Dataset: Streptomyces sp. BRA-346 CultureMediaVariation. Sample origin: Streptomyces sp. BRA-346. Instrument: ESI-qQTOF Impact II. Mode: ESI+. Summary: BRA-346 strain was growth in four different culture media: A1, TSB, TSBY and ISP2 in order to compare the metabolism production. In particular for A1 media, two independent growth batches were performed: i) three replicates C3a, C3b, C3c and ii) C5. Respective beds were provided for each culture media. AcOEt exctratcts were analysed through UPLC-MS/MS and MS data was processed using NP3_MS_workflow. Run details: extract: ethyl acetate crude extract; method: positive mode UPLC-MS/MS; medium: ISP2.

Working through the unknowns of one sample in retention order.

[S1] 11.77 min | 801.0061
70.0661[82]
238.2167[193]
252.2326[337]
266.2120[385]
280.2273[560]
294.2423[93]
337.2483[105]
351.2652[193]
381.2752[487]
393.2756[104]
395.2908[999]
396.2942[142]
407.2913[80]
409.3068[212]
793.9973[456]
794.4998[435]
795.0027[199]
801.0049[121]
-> Fragments with one fitting formula: 70.0661 C4H8N+.

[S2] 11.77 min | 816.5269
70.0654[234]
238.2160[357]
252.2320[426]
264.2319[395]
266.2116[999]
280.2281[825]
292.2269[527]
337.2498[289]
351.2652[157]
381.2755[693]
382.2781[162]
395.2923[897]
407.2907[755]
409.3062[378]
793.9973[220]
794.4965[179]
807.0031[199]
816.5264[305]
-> Fragments with one fitting formula: 70.0654 C4H8N+. Possible markers: 70.0654 (proline immonium).

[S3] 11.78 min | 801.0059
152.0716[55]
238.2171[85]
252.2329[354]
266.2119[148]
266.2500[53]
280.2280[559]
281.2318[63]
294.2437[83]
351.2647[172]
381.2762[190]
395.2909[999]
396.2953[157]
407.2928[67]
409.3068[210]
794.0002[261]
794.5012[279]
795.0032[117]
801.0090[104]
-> Fragments with one fitting formula: 152.0716 C8H10NO2+.
